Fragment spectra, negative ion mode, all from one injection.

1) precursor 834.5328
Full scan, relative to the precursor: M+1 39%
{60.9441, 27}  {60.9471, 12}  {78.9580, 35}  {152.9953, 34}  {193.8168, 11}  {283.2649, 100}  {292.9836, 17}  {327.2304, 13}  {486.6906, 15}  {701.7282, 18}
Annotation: Ion formula probably C46H77NO10P-. RT 899 s.

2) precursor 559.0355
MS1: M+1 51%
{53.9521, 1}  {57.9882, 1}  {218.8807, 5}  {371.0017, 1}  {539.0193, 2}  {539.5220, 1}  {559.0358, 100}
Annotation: Reads as inorganic or metal-containing ion. Confidence 0.65. RT 899 s.

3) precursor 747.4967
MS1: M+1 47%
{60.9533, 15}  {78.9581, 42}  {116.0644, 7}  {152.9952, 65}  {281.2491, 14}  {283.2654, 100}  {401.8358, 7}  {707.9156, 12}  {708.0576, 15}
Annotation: C43H72O8P-; most likely C43H73O8P as [M-H]-. No structure assigned. RT 900 s.

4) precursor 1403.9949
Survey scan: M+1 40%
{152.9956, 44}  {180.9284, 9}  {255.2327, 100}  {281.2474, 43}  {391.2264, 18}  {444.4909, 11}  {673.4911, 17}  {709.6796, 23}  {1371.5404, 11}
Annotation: Ion formula probably C77H145O17P2-. This scan alone may not settle the call. RT 900 s.

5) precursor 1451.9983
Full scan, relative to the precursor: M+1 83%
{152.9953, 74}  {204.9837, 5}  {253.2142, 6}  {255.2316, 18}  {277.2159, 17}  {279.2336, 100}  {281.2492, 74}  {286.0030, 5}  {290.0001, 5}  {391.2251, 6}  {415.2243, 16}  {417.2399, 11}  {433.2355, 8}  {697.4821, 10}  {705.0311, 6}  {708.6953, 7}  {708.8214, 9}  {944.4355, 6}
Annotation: Ion formula probably C81H145O17P2-. Confidence 0.73. RT 902 s.
Peaks: 279.2336 = C18H31O2-; 281.2492 = C18H33O2-

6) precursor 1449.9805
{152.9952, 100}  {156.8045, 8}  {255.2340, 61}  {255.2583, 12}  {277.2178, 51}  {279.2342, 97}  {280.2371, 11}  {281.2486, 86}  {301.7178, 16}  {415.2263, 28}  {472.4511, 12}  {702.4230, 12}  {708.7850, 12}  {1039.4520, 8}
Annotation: C81H143O17P2-; most likely C81H144O17P2 as [M-H]-. No structure assigned. Confidence 0.76. RT 902 s.
Peaks: 255.2340 = C16H31O2-; 277.2178 = C18H29O2-; 279.2342 = C18H31O2-; 415.2263 = C21H36O6P-

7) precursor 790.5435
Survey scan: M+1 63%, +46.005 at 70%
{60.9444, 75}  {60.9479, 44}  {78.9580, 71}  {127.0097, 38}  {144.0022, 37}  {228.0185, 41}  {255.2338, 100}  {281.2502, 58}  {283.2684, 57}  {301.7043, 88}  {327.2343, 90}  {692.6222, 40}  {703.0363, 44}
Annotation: Ion formula probably C45H77NO8P-. This scan alone may not settle the call. RT 903 s.

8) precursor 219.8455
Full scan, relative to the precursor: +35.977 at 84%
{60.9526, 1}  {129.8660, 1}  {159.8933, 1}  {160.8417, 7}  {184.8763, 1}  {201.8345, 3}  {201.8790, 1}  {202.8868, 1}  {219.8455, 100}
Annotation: Reads as inorganic or metal-containing ion. Confidence 0.80. RT 906 s.

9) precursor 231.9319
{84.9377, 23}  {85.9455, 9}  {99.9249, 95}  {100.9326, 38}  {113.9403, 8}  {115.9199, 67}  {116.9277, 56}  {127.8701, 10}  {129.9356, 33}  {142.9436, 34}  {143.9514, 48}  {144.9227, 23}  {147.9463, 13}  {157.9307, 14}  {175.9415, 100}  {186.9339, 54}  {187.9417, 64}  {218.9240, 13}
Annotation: Reads as inorganic or metal-containing ion. Confidence 0.80. RT 907 s.

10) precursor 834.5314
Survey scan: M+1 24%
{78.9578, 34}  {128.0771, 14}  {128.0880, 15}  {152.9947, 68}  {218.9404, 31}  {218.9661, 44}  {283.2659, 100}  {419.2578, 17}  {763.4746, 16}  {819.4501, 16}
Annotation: C46H77NO10P-; most likely C46H78NO10P as [M-H]-. No structure assigned. RT 911 s.

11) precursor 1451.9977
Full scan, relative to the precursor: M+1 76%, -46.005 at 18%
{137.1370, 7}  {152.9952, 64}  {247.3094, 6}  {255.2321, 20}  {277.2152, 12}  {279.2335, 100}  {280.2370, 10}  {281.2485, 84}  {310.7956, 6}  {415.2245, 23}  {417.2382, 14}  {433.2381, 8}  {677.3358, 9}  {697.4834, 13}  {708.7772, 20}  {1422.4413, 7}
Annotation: Ion formula probably C81H145O17P2-. RT 912 s.

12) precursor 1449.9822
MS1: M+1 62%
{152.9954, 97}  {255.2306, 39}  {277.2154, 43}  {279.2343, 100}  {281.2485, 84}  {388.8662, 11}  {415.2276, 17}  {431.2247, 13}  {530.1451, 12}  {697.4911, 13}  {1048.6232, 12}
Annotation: C81H143O17P2-; most likely C81H144O17P2 as [M-H]-. No structure assigned. RT 912 s.

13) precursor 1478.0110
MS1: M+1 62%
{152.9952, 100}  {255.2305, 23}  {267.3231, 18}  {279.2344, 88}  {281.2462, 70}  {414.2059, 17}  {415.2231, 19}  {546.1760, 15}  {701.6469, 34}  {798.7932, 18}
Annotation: Ion formula probably C83H145O17P2-. The selected precursor is its M+2 isotope peak. RT 919 s.

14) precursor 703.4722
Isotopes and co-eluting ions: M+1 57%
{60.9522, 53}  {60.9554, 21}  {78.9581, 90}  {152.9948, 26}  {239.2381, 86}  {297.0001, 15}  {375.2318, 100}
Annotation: Tentatively the lipid PA O-38:7 (C41H69O7P, [M-H]-). RT 919 s.

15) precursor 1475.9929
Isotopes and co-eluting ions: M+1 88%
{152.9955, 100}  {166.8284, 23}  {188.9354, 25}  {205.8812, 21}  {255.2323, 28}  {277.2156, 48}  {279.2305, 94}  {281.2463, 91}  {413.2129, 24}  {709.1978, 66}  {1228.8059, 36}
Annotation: Ion formula probably C83H145O17P2-. This scan alone may not settle the call. RT 919 s.

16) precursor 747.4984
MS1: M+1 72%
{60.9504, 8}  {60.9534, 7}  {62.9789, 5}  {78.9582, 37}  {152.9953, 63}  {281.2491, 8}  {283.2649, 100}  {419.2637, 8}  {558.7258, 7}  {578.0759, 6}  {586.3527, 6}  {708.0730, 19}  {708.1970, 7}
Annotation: C43H72O8P-; most likely C43H73O8P as [M-H]-. No structure assigned. RT 922 s.

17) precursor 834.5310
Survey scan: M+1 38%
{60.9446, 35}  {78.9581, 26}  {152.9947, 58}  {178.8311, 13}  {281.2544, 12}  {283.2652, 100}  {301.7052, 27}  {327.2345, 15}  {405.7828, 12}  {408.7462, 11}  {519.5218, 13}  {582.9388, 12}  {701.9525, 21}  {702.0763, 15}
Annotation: Ion formula probably C46H77NO10P-. RT 922 s.

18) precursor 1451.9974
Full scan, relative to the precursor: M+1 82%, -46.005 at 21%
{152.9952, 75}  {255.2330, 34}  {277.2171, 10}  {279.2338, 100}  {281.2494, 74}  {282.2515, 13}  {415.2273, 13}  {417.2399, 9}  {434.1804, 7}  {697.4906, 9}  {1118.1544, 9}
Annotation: Ion formula probably C81H145O17P2-. Class: Glycerophospholipids. Confidence 0.73. RT 923 s.
Peaks: 279.2338 = C18H31O2-; 281.2494 = C18H33O2-; 415.2273 = C21H36O6P-

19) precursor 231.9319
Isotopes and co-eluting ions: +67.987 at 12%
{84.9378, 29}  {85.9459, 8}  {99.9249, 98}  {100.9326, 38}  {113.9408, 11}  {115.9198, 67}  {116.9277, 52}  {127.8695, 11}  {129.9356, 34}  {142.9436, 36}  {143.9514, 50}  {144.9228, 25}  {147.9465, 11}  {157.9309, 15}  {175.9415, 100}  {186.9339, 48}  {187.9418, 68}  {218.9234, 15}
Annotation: Reads as inorganic or metal-containing ion. Confidence 0.80. RT 928 s.

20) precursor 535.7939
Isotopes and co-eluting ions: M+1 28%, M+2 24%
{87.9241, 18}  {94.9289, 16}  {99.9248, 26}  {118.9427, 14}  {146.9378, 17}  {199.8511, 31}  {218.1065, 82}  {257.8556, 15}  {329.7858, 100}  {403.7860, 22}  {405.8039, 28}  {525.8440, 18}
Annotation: Reads as inorganic or metal-containing ion. Confidence 0.65. RT 929 s.

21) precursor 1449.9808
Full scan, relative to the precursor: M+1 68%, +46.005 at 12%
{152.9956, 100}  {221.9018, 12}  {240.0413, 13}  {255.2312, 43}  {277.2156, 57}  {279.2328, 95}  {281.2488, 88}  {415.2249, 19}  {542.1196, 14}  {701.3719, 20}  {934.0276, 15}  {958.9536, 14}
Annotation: C81H143O17P2-; most likely C81H144O17P2 as [M-H]-. No structure assigned. RT 934 s.

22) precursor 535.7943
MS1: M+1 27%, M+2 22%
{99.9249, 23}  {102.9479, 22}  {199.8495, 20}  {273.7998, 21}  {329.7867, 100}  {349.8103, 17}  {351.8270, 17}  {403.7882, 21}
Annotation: Reads as inorganic or metal-containing ion. Confidence 0.80. RT 941 s.

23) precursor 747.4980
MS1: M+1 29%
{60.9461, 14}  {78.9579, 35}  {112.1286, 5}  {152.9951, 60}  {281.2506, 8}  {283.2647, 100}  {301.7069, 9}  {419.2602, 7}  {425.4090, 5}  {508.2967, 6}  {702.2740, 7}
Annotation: C43H72O8P-; most likely C43H73O8P as [M-H]-. No structure assigned. RT 943 s.

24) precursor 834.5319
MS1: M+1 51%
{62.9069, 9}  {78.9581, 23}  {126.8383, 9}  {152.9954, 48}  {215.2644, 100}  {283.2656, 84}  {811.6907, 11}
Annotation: Ion formula probably C46H77NO10P-. RT 943 s.

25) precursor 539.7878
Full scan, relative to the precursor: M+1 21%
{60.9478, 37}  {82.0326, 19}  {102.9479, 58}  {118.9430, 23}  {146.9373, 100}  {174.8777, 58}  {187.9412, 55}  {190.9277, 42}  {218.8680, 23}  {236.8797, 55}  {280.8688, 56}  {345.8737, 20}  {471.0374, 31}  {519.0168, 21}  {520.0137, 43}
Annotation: Reads as inorganic or metal-containing ion. Confidence 0.80. RT 943 s.

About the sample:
Sample origin: Danio rerio
Mass spectrometer: Thermo Q Exactive HF-X Orbitrap
Study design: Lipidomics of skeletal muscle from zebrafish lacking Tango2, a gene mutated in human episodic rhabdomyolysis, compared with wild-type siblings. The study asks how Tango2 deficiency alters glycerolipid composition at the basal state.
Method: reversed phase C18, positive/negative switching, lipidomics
Genotype: tango2 mutant
Material: muscle
Time: 4 weeks
This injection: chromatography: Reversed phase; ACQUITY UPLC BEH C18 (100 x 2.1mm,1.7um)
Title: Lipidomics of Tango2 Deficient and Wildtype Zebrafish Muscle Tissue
